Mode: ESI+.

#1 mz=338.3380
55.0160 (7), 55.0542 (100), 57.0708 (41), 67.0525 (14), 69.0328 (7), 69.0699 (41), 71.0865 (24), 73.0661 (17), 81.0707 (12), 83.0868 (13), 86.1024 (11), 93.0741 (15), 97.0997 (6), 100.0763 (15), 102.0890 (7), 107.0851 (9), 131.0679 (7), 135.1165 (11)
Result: C22H44NO+; most likely C22H43NO as [M+H]+. No structure assigned. It comes off at 3.7 min.
Assigned peaks: m/z 55.0160 C3H3O+ | m/z 55.0542 C4H7+ | m/z 57.0708 C4H9+ | m/z 67.0525 C5H7+ | m/z 69.0328 C4H5O+ | m/z 69.0699 C5H9+ | m/z 71.0865 C5H11+ | m/z 73.0661 C4H9O+ | m/z 81.0707 C6H9+ | m/z 83.0868 C6H11+ | m/z 97.0997 C7H13+ | m/z 100.0763 C5H10NO+ | m/z 107.0851 C8H11+ | m/z 135.1165 C10H15+

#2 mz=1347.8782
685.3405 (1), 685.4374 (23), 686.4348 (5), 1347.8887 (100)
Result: Composition C84H126NaO8P2+; not identified further. Another ion of the same compound would help confirm this. It comes off at 3.8 min.

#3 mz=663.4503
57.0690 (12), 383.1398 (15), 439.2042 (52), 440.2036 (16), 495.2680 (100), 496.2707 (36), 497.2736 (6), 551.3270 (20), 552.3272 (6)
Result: Likely Tris(2,4-di-tert-butylphenyl)phosphate, CC(C)(C)c1ccc(OP(=O)(Oc2ccc(C(C)(C)C)cc2C(C)(C)C)Oc2ccc(C(C)(C)C)cc2C(C)(C)C)c(C(C)(C)C)c1 (C42H63O4P, [M+H]+). Class: Organic phosphoric acids and derivatives. It comes off at 3.8 min.
Ranked candidates for C42H63O4P [M+H]+: 0.83 Tris(2,4-di-tert-butylphenyl)phosphate, CC(C)(C)c1ccc(OP(=O)(Oc2ccc(C(C)(C)C)cc2C(C)(C)C)Oc2ccc(C(C)(C)C)cc2C(C)(C)C)c(C(C)(C)C)c1 | 0.17 something else
Assigned peaks: m/z 57.0690 C4H9+ from *C(C)(C)C | m/z 383.1398 C22H24O4P+ | m/z 439.2042 C26H32O4P+ | m/z 495.2680 C30H40O4P+ (loss of C12H24) | m/z 551.3270 C34H48O4P+ (loss of C8H16)

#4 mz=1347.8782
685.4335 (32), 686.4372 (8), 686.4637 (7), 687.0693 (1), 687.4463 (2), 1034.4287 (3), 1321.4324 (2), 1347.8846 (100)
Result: Composition C84H126NaO8P2+; not identified further. Another ion of the same compound would help confirm this. It comes off at 3.8 min.

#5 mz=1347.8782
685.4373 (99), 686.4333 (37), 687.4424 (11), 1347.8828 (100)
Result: Composition C84H126NaO8P2+; not identified further. Another ion of the same compound would help confirm this. Some main peaks are unassigned, so the spectrum may be mixed. It comes off at 3.8 min.

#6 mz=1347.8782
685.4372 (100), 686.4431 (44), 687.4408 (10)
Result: Composition C84H126NaO8P2+; not identified further. Another ion of the same compound would help confirm this. Some main peaks are unassigned, so the spectrum may be mixed. It comes off at 3.8 min.

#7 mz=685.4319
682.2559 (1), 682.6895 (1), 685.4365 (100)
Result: Composition C42H63NaO4P+; not identified further. Another ion of the same compound would help confirm this. It comes off at 3.8 min.

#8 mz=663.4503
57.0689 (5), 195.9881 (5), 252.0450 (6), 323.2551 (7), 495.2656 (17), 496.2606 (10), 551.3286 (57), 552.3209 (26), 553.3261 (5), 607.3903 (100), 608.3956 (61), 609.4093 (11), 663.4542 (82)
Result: Likely Tris(2,4-di-tert-butylphenyl)phosphate, CC(C)(C)c1ccc(OP(=O)(Oc2ccc(C(C)(C)C)cc2C(C)(C)C)Oc2ccc(C(C)(C)C)cc2C(C)(C)C)c(C(C)(C)C)c1 (C42H63O4P, [M+H]+). Class: Organic phosphoric acids and derivatives. It comes off at 3.8 min.
Ranked candidates for C42H63O4P [M+H]+: 0.87 Tris(2,4-di-tert-butylphenyl)phosphate, CC(C)(C)c1ccc(OP(=O)(Oc2ccc(C(C)(C)C)cc2C(C)(C)C)Oc2ccc(C(C)(C)C)cc2C(C)(C)C)c(C(C)(C)C)c1 | 0.13 something else
Assigned peaks: m/z 57.0689 C4H9+ from *C(C)(C)C | m/z 495.2656 C30H40O4P+ (loss of C12H24) | m/z 551.3286 C34H48O4P+ (loss of C8H16) | m/z 607.3903 C38H56O4P+ (loss of C4H8) | m/z 609.4093 C38H58O4P+ (loss of C4H6) | m/z 663.4542 C42H64O4P+ precursor

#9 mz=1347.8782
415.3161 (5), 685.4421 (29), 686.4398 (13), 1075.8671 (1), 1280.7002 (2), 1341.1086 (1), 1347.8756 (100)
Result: Composition C84H126NaO8P2+; not identified further. Another ion of the same compound would help confirm this. It comes off at 3.8 min.

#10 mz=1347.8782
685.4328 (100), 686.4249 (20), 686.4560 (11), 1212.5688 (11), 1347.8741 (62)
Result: Composition C84H126NaO8P2+; not identified further. Another ion of the same compound would help confirm this. Some main peaks are unassigned, so the spectrum may be mixed. It comes off at 3.8 min.

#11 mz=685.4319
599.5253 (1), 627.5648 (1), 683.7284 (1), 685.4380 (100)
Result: Composition C42H63NaO4P+; not identified further. Another ion of the same compound would help confirm this. It comes off at 3.8 min.

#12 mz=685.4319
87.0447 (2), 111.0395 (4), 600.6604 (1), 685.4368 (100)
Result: Ion formula probably C42H63NaO4P+. Another ion of the same compound would help confirm this. It comes off at 3.8 min.

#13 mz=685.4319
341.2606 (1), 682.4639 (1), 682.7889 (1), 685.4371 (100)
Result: C42H63NaO4P+; most likely C42H63O4P as [M+Na]+. No structure assigned. Another ion of the same compound would help confirm this. It comes off at 3.9 min.

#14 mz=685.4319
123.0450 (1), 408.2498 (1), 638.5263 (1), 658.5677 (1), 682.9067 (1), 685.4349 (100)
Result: Composition C42H63NaO4P+; not identified further. Another ion of the same compound would help confirm this. It comes off at 3.9 min.

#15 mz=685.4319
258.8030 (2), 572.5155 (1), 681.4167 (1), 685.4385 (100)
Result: Composition C42H63NaO4P+; not identified further. Another ion of the same compound would help confirm this. It comes off at 3.9 min.

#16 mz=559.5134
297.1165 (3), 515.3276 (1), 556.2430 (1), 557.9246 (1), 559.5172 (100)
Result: Composition C34H68N2NaO2+; not identified further. Another ion of the same compound would help confirm this. It comes off at 3.9 min.

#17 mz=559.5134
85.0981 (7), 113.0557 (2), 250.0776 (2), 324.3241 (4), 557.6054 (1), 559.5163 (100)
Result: Composition C34H68N2NaO2+; not identified further. Another ion of the same compound would help confirm this. It comes off at 3.9 min.

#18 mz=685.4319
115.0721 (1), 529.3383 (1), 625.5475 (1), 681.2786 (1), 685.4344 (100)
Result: Composition C42H63NaO4P+; not identified further. Another ion of the same compound would help confirm this. It comes off at 3.9 min.

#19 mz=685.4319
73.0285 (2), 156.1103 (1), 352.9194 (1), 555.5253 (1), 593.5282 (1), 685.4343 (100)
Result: Composition C42H63NaO4P+; not identified further. Another ion of the same compound would help confirm this. It comes off at 3.9 min.

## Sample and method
Organism or sample type: Antarctic bacteria
Instrument: Agilent QTOF
Preparation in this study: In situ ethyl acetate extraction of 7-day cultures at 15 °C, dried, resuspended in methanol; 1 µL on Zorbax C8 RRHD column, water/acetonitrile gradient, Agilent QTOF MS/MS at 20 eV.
Sample: medium: M2; treatment: untreated control
Data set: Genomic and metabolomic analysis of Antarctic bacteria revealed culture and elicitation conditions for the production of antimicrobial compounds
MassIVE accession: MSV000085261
